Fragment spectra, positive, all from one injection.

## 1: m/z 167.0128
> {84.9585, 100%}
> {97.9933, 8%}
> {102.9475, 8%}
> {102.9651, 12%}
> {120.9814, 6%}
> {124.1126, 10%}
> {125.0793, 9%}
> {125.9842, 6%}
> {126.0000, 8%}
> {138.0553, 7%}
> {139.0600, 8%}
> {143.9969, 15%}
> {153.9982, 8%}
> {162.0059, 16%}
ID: Likely inorganic or metal-containing ion. Elutes at 5.1 min.

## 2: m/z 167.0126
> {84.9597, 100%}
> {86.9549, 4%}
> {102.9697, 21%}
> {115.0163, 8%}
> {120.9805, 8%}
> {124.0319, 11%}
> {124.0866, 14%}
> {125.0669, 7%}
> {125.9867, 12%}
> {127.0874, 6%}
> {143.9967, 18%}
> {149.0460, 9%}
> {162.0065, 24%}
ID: Likely inorganic or metal-containing ion. Elutes at 5.1 min.

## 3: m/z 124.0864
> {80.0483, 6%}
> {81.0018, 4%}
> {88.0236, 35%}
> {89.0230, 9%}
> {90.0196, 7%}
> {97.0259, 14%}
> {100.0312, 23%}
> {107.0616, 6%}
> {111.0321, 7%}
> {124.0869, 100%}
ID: Best ion formula, uncertain: C6H10N3+. This scan alone may not settle the call. Elutes at 5.2 min.

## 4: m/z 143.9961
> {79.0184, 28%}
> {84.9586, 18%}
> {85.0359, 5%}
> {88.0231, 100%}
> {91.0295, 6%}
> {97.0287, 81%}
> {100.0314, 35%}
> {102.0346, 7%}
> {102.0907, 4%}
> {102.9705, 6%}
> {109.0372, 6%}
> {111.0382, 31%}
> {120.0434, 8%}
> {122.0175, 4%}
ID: No confident formula. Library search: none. Elutes at 5.3 min.

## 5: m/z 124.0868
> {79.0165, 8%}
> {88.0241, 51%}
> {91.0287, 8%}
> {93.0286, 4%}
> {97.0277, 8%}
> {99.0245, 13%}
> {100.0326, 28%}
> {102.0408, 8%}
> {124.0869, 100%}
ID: Best ion formula, uncertain: C6H10N3+. This scan alone may not settle the call. Elutes at 5.4 min.

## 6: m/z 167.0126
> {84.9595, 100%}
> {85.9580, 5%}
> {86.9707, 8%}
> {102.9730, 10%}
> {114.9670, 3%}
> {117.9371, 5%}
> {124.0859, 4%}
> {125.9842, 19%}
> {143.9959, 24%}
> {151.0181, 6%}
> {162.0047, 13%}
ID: Likely inorganic or metal-containing ion. Elutes at 5.6 min.

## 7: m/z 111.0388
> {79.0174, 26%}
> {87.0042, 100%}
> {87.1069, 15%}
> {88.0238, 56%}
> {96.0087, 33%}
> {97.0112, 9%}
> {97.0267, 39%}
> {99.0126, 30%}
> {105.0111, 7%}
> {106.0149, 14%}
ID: No confident formula. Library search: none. Elutes at 5.6 min.

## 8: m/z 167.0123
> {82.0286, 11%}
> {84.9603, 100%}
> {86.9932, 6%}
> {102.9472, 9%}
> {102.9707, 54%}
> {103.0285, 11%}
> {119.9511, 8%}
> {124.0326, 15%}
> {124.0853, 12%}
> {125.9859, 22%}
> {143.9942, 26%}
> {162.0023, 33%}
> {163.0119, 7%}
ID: Likely calcium adduct ion: CaC5H7N2O2+. Elutes at 5.6 min.

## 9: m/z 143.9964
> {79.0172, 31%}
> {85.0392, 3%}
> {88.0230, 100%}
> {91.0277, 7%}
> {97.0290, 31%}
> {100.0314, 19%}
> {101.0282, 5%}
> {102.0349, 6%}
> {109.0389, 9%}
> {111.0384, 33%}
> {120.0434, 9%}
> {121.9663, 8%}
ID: No confident formula. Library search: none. Elutes at 5.8 min.

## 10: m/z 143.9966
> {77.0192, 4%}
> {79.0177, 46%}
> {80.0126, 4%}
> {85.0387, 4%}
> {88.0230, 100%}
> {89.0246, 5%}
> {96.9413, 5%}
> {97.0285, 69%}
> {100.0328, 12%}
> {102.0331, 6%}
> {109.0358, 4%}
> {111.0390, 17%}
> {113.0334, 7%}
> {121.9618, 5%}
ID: No confident formula. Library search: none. Elutes at 5.8 min.

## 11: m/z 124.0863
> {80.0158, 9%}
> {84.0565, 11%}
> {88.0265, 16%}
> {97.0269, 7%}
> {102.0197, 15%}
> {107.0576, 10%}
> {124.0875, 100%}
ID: Best ion formula, uncertain: C6H10N3+. This scan alone may not settle the call. Elutes at 5.8 min.

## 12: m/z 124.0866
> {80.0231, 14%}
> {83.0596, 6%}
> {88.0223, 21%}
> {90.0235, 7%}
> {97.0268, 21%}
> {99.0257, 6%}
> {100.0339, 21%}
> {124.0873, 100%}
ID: Best ion formula, uncertain: C6H10N3+. This scan alone may not settle the call. Elutes at 5.9 min.

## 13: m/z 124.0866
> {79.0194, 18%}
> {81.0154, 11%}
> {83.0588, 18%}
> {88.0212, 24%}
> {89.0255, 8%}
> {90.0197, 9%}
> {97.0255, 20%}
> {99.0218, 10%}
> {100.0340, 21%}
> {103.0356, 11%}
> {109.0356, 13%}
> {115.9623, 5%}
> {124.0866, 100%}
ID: Best ion formula, uncertain: C6H10N3+. This scan alone may not settle the call. Some main peaks are unassigned, so the spectrum may be mixed. Elutes at 5.9 min.

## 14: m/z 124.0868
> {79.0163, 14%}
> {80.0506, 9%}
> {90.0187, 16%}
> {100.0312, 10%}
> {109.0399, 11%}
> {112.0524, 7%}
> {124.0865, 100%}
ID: Best ion formula, uncertain: C6H10N3+. This scan alone may not settle the call. Elutes at 6.0 min.

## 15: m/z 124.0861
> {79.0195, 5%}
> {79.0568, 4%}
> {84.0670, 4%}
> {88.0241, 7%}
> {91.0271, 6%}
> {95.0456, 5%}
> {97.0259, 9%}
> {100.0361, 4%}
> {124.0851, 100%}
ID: Best ion formula, uncertain: C6H10N3+. This scan alone may not settle the call. Elutes at 6.0 min.

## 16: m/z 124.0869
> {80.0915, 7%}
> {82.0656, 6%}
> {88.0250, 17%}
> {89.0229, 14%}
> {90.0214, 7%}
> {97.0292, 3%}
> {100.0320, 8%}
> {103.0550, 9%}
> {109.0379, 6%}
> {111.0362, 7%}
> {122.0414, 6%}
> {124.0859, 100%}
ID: Best ion formula, uncertain: C6H10N3+. Elutes at 6.0 min.

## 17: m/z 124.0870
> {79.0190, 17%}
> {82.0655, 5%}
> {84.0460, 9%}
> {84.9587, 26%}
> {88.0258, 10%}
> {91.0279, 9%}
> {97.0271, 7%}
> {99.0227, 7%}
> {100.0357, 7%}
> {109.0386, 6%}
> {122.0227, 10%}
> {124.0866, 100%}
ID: Best ion formula, uncertain: C6H10N3+. Elutes at 6.0 min.

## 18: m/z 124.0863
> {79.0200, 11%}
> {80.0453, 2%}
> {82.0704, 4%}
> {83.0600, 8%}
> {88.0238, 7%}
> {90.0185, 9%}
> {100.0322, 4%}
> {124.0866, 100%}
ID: Best ion formula, uncertain: C6H10N3+. This scan alone may not settle the call. Elutes at 6.0 min.

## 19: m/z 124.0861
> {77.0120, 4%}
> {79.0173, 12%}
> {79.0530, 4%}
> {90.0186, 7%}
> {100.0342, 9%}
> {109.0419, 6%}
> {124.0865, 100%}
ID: Best ion formula, uncertain: C6H10N3+. This scan alone may not settle the call. Elutes at 6.0 min.

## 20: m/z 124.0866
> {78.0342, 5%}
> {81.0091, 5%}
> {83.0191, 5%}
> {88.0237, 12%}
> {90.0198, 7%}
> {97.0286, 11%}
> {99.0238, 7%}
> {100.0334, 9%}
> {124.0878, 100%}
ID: Best ion formula, uncertain: C6H10N3+. This scan alone may not settle the call. Elutes at 6.0 min.

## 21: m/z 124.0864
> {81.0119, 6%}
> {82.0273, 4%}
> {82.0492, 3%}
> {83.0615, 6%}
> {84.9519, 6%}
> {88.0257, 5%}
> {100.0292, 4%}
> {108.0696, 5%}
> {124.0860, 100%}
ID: Best ion formula, uncertain: C6H10N3+. This scan alone may not settle the call. Elutes at 6.1 min.

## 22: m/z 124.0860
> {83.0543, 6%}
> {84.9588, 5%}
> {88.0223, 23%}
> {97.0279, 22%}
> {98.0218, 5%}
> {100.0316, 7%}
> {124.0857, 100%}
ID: Best ion formula, uncertain: C6H10N3+. This scan alone may not settle the call. Elutes at 6.1 min.

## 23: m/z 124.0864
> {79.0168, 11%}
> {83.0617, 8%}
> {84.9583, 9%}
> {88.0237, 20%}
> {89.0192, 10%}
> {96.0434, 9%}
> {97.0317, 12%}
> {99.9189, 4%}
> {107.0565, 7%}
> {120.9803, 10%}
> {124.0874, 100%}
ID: Best ion formula, uncertain: C6H10N3+. This scan alone may not settle the call. Elutes at 6.1 min.

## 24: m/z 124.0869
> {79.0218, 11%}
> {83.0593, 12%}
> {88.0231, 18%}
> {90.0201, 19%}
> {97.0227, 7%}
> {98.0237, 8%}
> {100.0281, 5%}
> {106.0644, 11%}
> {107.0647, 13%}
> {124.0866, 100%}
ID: Best ion formula, uncertain: C6H10N3+. Elutes at 6.1 min.

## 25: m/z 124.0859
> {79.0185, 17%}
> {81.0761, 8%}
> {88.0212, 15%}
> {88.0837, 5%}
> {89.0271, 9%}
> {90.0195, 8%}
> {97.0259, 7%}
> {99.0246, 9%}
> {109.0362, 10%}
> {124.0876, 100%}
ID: Best ion formula, uncertain: C6H10N3+. This scan alone may not settle the call. Elutes at 6.1 min.

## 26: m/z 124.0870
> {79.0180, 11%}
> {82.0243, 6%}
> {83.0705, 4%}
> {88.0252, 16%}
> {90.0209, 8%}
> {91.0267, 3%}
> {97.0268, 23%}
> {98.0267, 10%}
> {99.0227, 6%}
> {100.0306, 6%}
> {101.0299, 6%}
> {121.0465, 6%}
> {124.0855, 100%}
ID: Best ion formula, uncertain: C6H10N3+. This scan alone may not settle the call. Elutes at 6.1 min.

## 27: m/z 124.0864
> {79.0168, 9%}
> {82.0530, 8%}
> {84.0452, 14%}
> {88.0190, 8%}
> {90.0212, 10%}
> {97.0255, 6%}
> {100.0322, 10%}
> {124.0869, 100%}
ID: Best ion formula, uncertain: C6H10N3+. This scan alone may not settle the call. Elutes at 6.2 min.

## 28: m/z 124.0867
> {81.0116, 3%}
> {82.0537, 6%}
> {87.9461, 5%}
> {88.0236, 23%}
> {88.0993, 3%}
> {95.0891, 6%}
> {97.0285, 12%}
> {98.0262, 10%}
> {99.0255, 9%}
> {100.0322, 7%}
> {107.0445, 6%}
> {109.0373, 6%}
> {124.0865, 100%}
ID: Best ion formula, uncertain: C6H10N3+. This scan alone may not settle the call. Elutes at 6.2 min.

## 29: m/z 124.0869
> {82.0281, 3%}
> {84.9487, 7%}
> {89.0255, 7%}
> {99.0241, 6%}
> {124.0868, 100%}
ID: Best ion formula, uncertain: C6H10N3+. Elutes at 6.2 min.

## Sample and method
Source given for the study: Homo sapiens
Mass spectrometer: maXis
Strain: Prevotella amnii CRIS 21A-A
Method: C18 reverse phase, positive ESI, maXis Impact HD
Setting: anaerobic
Extract: SPE, 100% methanol elution
Material: culture supernatant
Medium: brain heart infusion broth
Study: HMP cultures full set
